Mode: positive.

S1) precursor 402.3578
abundant at m/z 283.2608 [C18H35O2+]; 402.3556 [C23H48NO4+ (precursor)].
less abundant at m/z 284.2645.
Annotation?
Likely 2-hexadecanoyloxyethyl-bis(2-hydroxyethyl)-methylazanium, CCCCCCCCCCCCCCCC(=O)OCC[N+](C)(CCO)CCO or a close isomer (C23H48NO4, [M]+). tR 6.0 min.
Structure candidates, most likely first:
2-hexadecanoyloxyethyl-bis(2-hydroxyethyl)-methylazanium, CCCCCCCCCCCCCCCC(=O)OCC[N+](C)(CCO)CCO as [M]+ (70%)
2-[2-[2-(methylamino)ethoxy]ethoxy]ethyl hexadecanoate, CCCCCCCCCCCCCCCC(=O)OCCOCCOCCNC as [M+H]+ (3%)
something else (27%)

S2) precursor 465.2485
abundant at m/z 385.2924 [C20H42NaO5+].
less abundant at m/z 386.3039.
low abundance at m/z 103.0640; 168.0363; 195.1387; 207.0568; 288.8747; 310.2837; 324.3025; 331.1890; 367.2833 [C20H40NaO4+]; 390.4354; 398.1203; 427.3437; 435.1521; 440.1800; 447.3108; 460.2053; 463.2984.
What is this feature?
[M+Na]+ of C20H42O8S; a weak lead is CCCCCCCCCCCCOCCOCCOCCOCCOS(=O)(=O)O or something close to it. A better scan would help confirm this. tR 6.0 min.
Structure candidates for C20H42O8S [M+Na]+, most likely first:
CCCCCCCCCCCCOCCOCCOCCOCCOS(=O)(=O)O (60%)
something else (40%)

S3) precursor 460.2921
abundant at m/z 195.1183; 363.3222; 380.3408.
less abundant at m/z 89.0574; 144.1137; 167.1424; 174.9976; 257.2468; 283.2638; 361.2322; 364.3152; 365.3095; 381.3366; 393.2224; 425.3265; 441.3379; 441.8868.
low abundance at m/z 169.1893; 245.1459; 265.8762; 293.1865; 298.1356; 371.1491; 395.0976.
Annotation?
Ion formula C20H46NO8S+; adduct and structure open. A better scan would help confirm this. tR 6.0 min.

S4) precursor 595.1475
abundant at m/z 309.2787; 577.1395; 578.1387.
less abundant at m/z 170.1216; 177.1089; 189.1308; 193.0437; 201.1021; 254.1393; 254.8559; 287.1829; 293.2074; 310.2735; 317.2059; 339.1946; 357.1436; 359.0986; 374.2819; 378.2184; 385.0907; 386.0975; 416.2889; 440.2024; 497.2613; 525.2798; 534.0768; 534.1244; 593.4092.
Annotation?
Tentative composition C30H27O13+. A better scan would help confirm this. Some main peaks are unassigned, so the spectrum may be mixed. tR 6.1 min.

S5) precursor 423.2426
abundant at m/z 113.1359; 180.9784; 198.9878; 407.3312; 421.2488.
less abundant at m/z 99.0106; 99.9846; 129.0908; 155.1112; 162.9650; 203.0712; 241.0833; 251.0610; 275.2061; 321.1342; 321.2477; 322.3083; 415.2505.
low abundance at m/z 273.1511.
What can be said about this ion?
Tentative composition C20H39O7S+. tR 6.1 min.

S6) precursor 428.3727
abundant at m/z 309.2788 [C20H37O2+]; 428.3734 [C25H50NO4+ (precursor)].
less abundant at m/z 310.2806.
low abundance at m/z 97.0259; 103.0480; 104.0440; 128.0486; 174.0553; 179.1007; 193.1605; 200.9898; 219.0357; 235.1471; 274.0213; 295.2250; 311.2810; 324.2565; 342.1912; 355.2294; 387.3324; 402.1846; 412.2845.
Which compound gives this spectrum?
Ion formula C25H50NO4+; adduct and structure open. A better scan would help confirm this. tR 6.1 min.
Structure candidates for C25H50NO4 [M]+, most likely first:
CCCCCCCCC=CCCCCCCCC(=O)OCC[N+](C)(CCO)CCO (10%)
CCCCCCCCCCCCCCCC(CC(=O)OCC[N+](C)(C)C)OC(C)=O (in silico) (5%)
something else (85%)

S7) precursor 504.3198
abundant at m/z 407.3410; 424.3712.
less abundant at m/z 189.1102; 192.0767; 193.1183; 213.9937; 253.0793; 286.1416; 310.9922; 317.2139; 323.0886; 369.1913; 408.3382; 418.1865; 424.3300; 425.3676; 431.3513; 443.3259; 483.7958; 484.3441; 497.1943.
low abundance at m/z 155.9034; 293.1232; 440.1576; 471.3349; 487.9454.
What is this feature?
Tentative composition C22H50NO9S+. A better scan would help confirm this. Some main peaks are unassigned, so the spectrum may be mixed. tR 6.1 min.

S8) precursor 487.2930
abundant at m/z 407.3362 [C22H47O6+].
less abundant at m/z 194.9380; 221.1372; 225.1495 [C13H21O3+]; 239.1510; 266.1140; 400.1387; 405.2671 [C21H41O5S+]; 408.3331; 409.0373; 445.2169; 467.3042.
low abundance at m/z 99.0345; 133.0856 [C6H13O3+]; 177.1155; 269.1450; 297.0596; 387.2231; 421.3210; 482.4969.
Best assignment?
Tentative composition C22H47O9S+. tR 6.1 min.
Structure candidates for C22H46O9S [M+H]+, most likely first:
C12-alkyl-5-ethoxy-sulfate, CCCCCCCCCCCCOCCOCCOCCOCCOCCOS(=O)(=O)O (38%)
something else (62%)

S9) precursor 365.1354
abundant at m/z 365.1348 [C20H22NaO5+ (precursor)].
less abundant at m/z 177.0872 [C9H14NaO2+]; 221.0807 [C12H13O4+]; 256.0126; 361.2608.
Annotation?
Tentative composition C20H22NaO5+. tR 6.1 min.
Structure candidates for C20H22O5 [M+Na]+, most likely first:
COC(=O)CCCCC=C(COc1cccc2ccccc12)C(=O)O (37%)
something else (63%)

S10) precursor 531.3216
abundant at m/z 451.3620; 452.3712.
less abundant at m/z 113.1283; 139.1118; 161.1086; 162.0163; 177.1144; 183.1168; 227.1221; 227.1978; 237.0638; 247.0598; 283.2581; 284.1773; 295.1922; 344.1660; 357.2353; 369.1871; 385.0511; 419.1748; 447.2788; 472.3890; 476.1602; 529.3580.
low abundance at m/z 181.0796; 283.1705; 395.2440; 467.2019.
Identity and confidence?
Tentative composition C24H51O10S+. A better scan would help confirm this. tR 6.1 min.

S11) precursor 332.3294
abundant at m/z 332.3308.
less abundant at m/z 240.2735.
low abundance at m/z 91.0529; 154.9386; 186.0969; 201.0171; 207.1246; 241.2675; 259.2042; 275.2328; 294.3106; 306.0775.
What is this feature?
Tentative composition C23H42N+. tR 6.2 min.

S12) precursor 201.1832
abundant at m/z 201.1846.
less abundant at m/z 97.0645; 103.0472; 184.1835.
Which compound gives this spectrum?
Ion formula C12H25O2+; adduct and structure open. A better scan would help confirm this. tR 6.2 min.

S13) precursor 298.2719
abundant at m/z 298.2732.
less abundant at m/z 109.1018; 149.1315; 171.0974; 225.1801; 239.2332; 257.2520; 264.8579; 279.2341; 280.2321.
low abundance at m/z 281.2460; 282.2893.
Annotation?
Tentative composition C18H36NO2+. A better scan would help confirm this. tR 6.3 min.

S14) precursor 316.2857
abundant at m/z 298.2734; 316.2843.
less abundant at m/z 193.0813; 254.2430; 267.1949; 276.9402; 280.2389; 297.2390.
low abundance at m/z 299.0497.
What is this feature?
Tentative composition C18H38NO3+. tR 6.3 min.

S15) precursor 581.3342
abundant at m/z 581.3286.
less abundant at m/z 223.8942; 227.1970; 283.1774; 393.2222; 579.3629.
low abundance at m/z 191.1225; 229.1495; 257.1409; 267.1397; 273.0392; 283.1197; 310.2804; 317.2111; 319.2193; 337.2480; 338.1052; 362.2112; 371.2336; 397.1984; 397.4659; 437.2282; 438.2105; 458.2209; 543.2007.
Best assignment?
Tentative composition C29H50NaO10+. Another ion of the same compound would help confirm this. tR 6.3 min.

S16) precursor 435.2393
abundant at m/z 355.2830 [C19H40NaO4+].
less abundant at m/z 356.2896; 435.2329.
low abundance at m/z 103.0482; 123.0792 [C8H11O+]; 145.1162; 175.1155 [C9H19OS+]; 210.1286; 231.0934; 299.1591; 308.9109; 321.9980; 334.2219; 345.1748; 378.2763; 397.1451.
Best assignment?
Tentative composition C19H40NaO7S+. tR 6.3 min.
Structure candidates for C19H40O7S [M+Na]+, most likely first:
2-[2-(2-tridecoxyethoxy)ethoxy]ethyl hydrogen sulfate, CCCCCCCCCCCCCOCCOCCOCCOS(=O)(=O)O (44%)
something else (56%)

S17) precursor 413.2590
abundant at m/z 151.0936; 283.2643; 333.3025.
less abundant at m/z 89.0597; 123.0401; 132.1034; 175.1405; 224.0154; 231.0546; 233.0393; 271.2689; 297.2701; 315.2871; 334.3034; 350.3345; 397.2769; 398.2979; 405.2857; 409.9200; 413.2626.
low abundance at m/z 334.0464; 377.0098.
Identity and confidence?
Tentative composition C19H41O7S+. A better scan would help confirm this. tR 6.3 min.

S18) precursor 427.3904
abundant at m/z 324.3254 [C21H42NO+]; 427.3873 [C25H51N2O3+ (precursor)].
less abundant at m/z 309.2816; 325.3264.
low abundance at m/z 161.1403; 210.1414; 229.1818; 230.8017; 269.1898; 296.2115; 310.2872; 326.3290; 365.9110; 385.1667; 425.2840.
Best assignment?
[M+H]+ of C25H50N2O3; a weak lead is carboxymethyl-dimethyl-[3-(octadecanoylamino)propyl]azanium, CCCCCCCCCCCCCCCCCC(=O)NCCC[N+](C)(C)CC(=O)[O-] or something close to it. A better scan would help confirm this. tR 6.4 min.
Structure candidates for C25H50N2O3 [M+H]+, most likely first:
carboxymethyl-dimethyl-[3-(octadecanoylamino)propyl]azanium, CCCCCCCCCCCCCCCCCC(=O)NCCC[N+](C)(C)CC(=O)[O-] (54%)
CC(C)CCCCCCCCCCCCCCC(=O)NCCC[N+](C)(C)CC(=O)[O-] (4%)
something else (42%)

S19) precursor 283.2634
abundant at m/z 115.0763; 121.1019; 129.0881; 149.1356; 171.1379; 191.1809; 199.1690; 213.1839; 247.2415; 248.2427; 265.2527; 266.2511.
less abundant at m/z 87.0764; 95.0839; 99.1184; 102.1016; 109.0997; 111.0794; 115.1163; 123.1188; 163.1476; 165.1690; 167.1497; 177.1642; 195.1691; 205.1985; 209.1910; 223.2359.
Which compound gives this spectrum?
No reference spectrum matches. No confident formula. Mass differences fit H2O to 265.2527, 2 H2O to 247.2415. By mass alone: 115.0763 C6H11O2+. tR 6.4 min.

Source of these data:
Source: Homo sapiens
Acquired on: maXis
Preparation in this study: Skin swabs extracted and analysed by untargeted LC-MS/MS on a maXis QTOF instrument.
Material: skin swab
Clinical group: psoriasis
Title: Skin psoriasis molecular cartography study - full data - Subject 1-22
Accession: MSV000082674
